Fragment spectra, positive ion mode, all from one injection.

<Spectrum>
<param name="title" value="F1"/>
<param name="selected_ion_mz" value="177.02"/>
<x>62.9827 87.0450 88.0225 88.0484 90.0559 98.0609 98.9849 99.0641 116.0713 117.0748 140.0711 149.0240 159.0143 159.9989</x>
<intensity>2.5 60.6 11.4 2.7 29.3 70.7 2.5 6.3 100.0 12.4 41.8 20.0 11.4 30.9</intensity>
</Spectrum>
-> Fragments with one fitting formula: 98.0609 C5H8NO+. RT = 759 s

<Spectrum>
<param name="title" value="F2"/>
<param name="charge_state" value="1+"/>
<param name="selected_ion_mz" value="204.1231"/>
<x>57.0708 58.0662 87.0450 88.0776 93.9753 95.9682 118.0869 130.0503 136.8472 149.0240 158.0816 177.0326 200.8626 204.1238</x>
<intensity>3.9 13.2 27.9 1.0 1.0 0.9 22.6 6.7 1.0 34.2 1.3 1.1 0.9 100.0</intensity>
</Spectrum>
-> Fragments with one fitting formula: 130.0503 C5H8NO3+, 118.0869 C5H12NO2+, 87.0450 C4H7O2+, 57.0708 C4H9+. RT = 760 s

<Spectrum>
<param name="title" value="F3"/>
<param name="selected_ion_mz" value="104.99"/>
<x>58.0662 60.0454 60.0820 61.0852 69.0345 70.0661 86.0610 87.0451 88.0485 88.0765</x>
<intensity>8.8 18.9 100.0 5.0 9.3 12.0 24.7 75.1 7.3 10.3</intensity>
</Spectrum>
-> Unassigned. RT = 761 s

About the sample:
Organism: Caulobacter_sp
MS platform: Q Exactive
Preparation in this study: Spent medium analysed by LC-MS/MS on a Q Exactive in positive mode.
This injection: treatment: bacterial isolate incubation in plant exudates; strain: URHA0033; method: Q Exactive, positive mode, LC-MS/MS; material: spent medium
Data set: Avena isolates exudates uptake
